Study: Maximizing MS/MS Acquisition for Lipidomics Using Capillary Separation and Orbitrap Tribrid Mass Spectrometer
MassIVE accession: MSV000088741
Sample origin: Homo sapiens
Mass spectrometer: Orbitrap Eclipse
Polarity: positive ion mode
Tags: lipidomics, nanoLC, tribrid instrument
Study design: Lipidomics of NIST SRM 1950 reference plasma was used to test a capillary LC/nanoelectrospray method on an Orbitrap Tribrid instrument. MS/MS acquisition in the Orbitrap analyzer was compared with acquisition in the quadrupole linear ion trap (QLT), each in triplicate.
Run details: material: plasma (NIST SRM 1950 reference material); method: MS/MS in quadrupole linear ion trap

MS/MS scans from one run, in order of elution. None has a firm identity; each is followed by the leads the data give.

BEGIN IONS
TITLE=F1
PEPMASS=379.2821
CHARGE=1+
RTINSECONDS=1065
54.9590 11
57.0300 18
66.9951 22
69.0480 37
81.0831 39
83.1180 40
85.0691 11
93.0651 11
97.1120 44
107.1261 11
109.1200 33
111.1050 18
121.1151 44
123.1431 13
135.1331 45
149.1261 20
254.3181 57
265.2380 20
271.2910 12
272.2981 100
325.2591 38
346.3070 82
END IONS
Composition C21H40NaO4+; not identified further. Another ion of the same compound would help confirm this. Some main peaks are unassigned, so the spectrum may be mixed.

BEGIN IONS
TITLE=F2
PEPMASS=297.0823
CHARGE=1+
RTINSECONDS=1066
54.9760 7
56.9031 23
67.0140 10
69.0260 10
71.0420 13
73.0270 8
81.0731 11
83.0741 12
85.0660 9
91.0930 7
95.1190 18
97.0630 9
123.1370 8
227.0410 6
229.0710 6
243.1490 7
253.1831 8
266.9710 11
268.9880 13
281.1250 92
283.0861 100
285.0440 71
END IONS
Reads as metal adduct ion. This scan alone may not settle the call. (p = 0.80)

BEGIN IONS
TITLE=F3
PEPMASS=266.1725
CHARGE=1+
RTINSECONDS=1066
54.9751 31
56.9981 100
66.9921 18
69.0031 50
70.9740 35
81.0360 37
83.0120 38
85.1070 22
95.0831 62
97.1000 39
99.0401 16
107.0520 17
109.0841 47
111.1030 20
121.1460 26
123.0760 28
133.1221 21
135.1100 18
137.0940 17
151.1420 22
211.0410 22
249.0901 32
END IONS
Ion formula probably C13H25NNaO3+. Another ion of the same compound would help confirm this. Some main peaks are unassigned, so the spectrum may be mixed.

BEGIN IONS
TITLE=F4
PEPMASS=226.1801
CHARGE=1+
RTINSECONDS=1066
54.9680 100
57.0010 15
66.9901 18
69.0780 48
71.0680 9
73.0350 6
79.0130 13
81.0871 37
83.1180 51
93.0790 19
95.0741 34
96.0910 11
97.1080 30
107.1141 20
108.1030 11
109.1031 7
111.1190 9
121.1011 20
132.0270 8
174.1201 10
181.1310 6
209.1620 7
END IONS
Ion formula probably C13H24NO2+. Some main peaks are unassigned, so the spectrum may be mixed.

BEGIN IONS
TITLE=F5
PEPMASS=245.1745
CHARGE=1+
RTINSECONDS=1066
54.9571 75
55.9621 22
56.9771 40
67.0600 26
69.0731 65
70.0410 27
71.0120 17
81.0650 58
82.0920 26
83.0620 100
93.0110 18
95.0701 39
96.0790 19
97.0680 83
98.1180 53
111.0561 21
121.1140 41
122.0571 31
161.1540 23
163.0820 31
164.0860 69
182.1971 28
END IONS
Ion formula probably C13H25O4+. Another ion of the same compound would help confirm this. Some main peaks are unassigned, so the spectrum may be mixed.

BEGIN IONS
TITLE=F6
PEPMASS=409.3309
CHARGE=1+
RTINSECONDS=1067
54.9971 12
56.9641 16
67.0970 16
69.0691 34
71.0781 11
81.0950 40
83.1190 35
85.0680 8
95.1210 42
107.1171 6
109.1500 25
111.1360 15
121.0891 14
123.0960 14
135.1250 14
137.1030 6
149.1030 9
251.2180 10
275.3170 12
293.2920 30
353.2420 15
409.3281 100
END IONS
Composition C25H45O4+; not identified further. This scan alone may not settle the call. Some main peaks are unassigned, so the spectrum may be mixed.

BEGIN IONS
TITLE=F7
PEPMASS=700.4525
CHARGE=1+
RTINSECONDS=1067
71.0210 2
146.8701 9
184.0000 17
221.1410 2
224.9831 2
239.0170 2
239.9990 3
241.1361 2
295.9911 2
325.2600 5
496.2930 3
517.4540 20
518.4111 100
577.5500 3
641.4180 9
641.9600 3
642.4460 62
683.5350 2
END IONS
Probably PC 27:1;O, C35H68NO9P, as [M+Na]+. This scan alone may not settle the call. (p = 0.81).
Assigned peaks: 641.4180 = C35H62O8P+ (loss of H6NNaO)

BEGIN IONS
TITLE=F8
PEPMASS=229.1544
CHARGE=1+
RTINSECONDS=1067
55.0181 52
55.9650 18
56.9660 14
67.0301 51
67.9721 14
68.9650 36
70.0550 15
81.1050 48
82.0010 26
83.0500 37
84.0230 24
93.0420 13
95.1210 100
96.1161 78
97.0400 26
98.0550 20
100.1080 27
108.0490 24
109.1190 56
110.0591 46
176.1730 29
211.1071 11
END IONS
No formula scored well. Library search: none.

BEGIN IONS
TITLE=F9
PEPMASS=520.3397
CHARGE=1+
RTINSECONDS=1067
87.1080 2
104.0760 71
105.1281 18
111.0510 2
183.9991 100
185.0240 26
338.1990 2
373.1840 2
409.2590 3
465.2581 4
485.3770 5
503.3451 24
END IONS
Ion formula probably C26H51NO7P+. (p = 0.57).
Assigned peaks: 185.0240 = C7H8NO3P+•; 183.9991 = C3H7NO6P+

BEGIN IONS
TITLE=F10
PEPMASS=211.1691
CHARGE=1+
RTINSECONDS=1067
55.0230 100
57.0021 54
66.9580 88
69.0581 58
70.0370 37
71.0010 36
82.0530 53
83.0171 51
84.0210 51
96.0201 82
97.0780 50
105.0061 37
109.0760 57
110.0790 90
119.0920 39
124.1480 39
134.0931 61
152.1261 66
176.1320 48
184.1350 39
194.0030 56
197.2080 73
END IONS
Ion formula probably C13H23O2+. Another ion of the same compound would help confirm this. Some main peaks are unassigned, so the spectrum may be mixed.

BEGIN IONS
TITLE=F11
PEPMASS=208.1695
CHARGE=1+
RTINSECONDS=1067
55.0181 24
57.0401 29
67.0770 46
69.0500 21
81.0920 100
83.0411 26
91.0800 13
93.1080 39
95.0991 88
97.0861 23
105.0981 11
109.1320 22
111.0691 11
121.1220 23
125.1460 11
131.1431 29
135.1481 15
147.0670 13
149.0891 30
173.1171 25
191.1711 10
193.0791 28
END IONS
Ion formula probably C13H22NO+. Some main peaks are unassigned, so the spectrum may be mixed.

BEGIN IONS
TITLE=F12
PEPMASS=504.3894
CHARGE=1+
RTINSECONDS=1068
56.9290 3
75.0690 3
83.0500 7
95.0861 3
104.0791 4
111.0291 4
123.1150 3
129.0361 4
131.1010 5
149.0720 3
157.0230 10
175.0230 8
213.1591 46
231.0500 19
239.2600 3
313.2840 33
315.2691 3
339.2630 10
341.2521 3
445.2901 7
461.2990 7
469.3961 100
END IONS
Ion formula probably C27H54NO7+. This scan alone may not settle the call. Some main peaks are unassigned, so the spectrum may be mixed.

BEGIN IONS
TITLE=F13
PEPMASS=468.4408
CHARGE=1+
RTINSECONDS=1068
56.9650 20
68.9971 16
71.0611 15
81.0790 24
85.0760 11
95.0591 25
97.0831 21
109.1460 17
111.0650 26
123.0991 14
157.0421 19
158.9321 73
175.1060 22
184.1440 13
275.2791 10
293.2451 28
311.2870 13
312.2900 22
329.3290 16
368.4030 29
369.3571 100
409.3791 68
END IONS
Ion formula probably C29H58NO3+. Some main peaks are unassigned, so the spectrum may be mixed.

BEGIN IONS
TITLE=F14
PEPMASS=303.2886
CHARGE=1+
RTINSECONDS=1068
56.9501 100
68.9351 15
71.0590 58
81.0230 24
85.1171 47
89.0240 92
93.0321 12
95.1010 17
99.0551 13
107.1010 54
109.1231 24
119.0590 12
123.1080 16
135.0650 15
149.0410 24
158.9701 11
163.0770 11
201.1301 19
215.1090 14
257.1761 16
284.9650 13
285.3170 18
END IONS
No formula scored well. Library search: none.

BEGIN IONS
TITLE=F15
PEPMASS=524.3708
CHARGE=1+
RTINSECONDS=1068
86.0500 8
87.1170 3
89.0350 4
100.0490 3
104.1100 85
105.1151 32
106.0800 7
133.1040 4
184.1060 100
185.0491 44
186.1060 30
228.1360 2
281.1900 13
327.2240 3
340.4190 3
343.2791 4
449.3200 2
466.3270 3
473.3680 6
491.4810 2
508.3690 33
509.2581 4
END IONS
Composition C26H55NO7P+; not identified further. Some main peaks are unassigned, so the spectrum may be mixed.

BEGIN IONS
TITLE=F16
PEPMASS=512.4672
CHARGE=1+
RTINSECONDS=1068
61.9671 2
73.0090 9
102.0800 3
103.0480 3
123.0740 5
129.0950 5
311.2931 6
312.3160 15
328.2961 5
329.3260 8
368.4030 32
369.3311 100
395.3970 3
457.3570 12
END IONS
Ion formula probably C31H62NO4+. This scan alone may not settle the call. Some main peaks are unassigned, so the spectrum may be mixed.

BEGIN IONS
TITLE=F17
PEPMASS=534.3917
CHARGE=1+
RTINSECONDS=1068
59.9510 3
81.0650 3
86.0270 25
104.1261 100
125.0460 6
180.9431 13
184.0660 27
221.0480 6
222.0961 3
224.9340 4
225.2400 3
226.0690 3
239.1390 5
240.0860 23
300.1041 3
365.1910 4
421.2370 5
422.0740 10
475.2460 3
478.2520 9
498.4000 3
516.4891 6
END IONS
Ion formula probably C28H57NO6P+. This scan alone may not settle the call.

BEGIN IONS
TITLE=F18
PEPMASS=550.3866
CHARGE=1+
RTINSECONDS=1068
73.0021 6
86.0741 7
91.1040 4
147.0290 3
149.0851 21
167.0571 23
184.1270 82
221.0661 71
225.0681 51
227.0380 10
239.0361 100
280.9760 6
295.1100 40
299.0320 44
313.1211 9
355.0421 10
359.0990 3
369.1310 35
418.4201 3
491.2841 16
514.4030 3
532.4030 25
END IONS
Ion formula probably C28H57NO7P+.

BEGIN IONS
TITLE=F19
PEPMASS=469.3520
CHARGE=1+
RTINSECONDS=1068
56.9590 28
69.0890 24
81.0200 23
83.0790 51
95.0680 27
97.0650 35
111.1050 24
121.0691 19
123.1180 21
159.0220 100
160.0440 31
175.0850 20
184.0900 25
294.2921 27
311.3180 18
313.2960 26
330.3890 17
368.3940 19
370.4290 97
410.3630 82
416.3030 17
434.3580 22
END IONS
Ion formula probably C27H49O6+. Some main peaks are unassigned, so the spectrum may be mixed.

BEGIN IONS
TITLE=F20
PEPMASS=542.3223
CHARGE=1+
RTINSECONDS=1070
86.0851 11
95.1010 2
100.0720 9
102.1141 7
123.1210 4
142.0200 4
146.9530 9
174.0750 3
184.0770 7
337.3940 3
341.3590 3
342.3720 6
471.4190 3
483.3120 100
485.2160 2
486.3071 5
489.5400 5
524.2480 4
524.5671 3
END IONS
Composition C26H50NNaO7P+; not identified further. Another ion of the same compound would help confirm this.

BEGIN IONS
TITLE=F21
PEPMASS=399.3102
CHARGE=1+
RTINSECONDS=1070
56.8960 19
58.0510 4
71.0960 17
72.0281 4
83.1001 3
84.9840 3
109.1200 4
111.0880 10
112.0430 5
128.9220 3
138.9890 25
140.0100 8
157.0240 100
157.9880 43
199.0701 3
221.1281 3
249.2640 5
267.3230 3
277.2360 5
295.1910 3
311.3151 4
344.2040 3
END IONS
Ion formula probably C23H43O5+. This scan alone may not settle the call. Some main peaks are unassigned, so the spectrum may be mixed.

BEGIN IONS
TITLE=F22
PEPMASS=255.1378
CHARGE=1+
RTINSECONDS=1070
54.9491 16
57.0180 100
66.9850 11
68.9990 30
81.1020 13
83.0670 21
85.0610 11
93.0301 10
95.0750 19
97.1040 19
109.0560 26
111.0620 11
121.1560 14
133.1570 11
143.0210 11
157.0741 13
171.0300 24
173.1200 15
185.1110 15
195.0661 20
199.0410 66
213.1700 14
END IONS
No formula scored well. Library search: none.
